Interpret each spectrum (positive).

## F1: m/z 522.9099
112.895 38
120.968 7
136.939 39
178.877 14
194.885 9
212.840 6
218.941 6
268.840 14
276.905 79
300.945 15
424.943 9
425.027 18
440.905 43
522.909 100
Likely inorganic or metal-containing ion. Estimated probability 0.65. Eluted at 0.4 min.

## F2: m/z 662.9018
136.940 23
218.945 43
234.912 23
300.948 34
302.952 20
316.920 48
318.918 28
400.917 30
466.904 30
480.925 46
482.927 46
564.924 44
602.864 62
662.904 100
Likely inorganic or metal-containing ion. Estimated probability 0.65. Eluted at 0.5 min.

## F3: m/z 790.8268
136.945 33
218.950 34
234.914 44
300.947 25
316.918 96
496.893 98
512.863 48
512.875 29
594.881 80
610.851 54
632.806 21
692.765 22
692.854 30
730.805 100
Neutral losses: C2H4O2 to 730.805, H3PO4 to 692.854. Eluted at 0.5 min.

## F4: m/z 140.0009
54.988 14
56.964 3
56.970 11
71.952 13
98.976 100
Likely inorganic or metal-containing ion. Estimated probability 0.80. Eluted at 1.0 min.

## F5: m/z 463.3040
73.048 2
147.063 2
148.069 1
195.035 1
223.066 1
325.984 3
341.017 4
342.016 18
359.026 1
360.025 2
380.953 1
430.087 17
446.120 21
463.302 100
Composition C25H44NaO6+; not identified further. This ion alone may not settle the call. Eluted at 1.6 min.

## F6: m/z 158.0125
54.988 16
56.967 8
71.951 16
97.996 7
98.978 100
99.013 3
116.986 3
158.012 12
Likely inorganic or metal-containing ion. Estimated probability 0.80. Eluted at 2.1 min.

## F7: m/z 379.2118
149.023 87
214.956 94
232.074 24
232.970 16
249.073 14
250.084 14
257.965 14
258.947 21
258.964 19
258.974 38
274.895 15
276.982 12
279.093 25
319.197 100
Tentative composition C21H31O6+. This scan alone may not settle the call. Some main peaks are unassigned, so the spectrum may be mixed. Eluted at 2.2 min.

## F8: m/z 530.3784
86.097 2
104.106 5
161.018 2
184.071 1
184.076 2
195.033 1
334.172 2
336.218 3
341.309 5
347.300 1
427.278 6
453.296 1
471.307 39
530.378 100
Neutral losses: C3H9N to 471.307. Low-mass fragments fit 86.097 C5H12N+. Eluted at 2.5 min.

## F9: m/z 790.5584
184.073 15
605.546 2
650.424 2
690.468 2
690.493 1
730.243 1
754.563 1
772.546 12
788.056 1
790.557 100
Tentative composition C42H81NO10P+. Class: Glycerophospholipids. Estimated probability 0.90. Eluted at 3.8 min.
Annotated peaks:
  790.557 C42H81NO10P+ precursor
  772.546 C42H79NO9P+ loss of H2O
  690.468 C36H69NO9P+
  184.073 C5H15NO4P+

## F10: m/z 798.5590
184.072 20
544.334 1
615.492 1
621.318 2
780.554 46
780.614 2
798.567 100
Ion C44H81NO9P+, likely [M+H]+ of C44H80NO9P; structure open. Class: Glycerophospholipids. Estimated probability 0.88. Eluted at 4.9 min.
Annotated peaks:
  798.567 C44H81NO9P+ precursor
  780.554 C44H79NO8P+ loss of H2O
  184.072 C5H15NO4P+

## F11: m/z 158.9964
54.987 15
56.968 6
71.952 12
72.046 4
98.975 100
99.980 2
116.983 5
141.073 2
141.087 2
Likely inorganic or metal-containing ion. Estimated probability 0.80. Eluted at 5.3 min.

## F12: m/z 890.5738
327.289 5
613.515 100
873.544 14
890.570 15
Tentative composition C46H85NO13P+. This ion alone may not settle the call. Eluted at 5.6 min.

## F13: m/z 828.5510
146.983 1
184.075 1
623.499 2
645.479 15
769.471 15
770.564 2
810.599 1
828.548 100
Tentative composition C46H80NNaO8P+. The call may need more than this one scan. Eluted at 6.0 min.

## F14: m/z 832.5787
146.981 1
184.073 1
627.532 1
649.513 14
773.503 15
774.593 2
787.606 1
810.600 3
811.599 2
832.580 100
Tentative composition C46H84NNaO8P+. Eluted at 7.1 min.

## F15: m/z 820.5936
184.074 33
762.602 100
Tentative composition C44H85NO10P+. What was isolated is the M+2 isotope of that ion. Estimated probability 0.51. Eluted at 7.4 min.

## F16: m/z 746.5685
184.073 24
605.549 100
Composition C41H81NO8P+; not identified further. Class: Glycerophospholipids. Estimated probability 1.00. Eluted at 7.6 min.
Annotated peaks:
  605.549 C39H73O4+
  184.073 C5H15NO4P+

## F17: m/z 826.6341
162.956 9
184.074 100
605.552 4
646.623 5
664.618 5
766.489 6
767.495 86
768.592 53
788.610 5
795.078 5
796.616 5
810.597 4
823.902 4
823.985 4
Tentative composition C47H89NO8P+. Estimated probability 0.75. Eluted at 7.6 min.
Annotated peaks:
  810.597 C46H85NO8P+ loss of CH4
  768.592 C44H83NO7P+ loss of C3H6O
  646.623 C39H85NO3P+
  605.552 C39H73O4+
  184.074 C5H15NO4P+

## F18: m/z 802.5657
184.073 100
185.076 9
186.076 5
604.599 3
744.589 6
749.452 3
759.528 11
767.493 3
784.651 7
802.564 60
Tentative composition C45H82NNaO7P+. This ion alone may not settle the call. Estimated probability 0.65. Eluted at 7.8 min.
Annotated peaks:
  802.564 C45H82NNaO7P+ precursor
  759.528 C43H77NaO7P+ loss of C2H5N

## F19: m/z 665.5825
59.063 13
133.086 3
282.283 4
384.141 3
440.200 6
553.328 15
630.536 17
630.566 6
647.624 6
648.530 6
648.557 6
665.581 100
Composition C40H77N2O5+; not identified further. This ion alone may not settle the call. Eluted at 7.9 min.

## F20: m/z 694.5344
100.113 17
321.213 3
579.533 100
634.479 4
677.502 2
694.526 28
Composition C37H77NO8P+; not identified further. Eluted at 8.0 min.

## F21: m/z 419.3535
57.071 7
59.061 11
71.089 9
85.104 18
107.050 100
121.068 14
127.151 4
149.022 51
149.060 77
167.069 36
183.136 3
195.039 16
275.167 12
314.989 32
Composition C27H47O3+; not identified further. This scan alone may not settle the call. Eluted at 8.3 min.

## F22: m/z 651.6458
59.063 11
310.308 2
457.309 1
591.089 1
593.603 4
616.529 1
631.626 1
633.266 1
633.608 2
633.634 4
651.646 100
Likely inorganic or metal-containing ion. Estimated probability 0.80. Eluted at 8.3 min.

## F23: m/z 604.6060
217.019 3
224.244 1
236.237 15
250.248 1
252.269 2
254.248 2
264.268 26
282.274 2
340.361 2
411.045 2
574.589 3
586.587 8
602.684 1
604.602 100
Tentative composition C40H78NO2+. This scan alone may not settle the call. Estimated probability 0.59. Eluted at 8.6 min.
Annotated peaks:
  604.602 C40H78NO2+ precursor
  264.268 C18H34N+
  254.248 C16H32NO+
  252.269 C17H34N+
  236.237 C16H30N+

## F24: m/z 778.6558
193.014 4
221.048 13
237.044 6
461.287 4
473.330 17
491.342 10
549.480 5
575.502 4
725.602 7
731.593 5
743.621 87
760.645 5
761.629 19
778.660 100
Neutral losses: NH3 to 761.629, H2O + NH3 to 743.621. Eluted at 9.2 min.

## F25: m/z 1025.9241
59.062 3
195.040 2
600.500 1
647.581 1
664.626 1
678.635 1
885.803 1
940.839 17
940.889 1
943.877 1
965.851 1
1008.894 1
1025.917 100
Tentative composition C65H121N2O6+. This ion alone may not settle the call. Estimated probability 0.85. Eluted at 11.3 min.
Annotated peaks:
  1025.917 C65H121N2O6+ precursor
  1008.894 C65H118NO6+ loss of NH3
  965.851 C63H113O6+ loss of C2H8N2
  940.839 C60H110NO6+ loss of C5H11N
  664.626 C42H82NO4+
  600.500 C38H66NO4+
  195.040 C8H7N2O4+

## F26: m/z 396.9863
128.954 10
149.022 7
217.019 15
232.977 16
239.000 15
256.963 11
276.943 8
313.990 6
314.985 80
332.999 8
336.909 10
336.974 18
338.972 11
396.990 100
Likely inorganic or metal-containing ion. Estimated probability 0.80. Eluted at 14.9 min.

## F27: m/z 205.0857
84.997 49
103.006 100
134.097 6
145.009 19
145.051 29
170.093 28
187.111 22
Reads as calcium adduct ion (CaC6H17N2O3+). Estimated probability 0.74. Eluted at 19.8 min.

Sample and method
Sample origin: Homo sapiens
Clinical group: healthy control
Method: positive mode QTOF
Material: fasted plasma
Study: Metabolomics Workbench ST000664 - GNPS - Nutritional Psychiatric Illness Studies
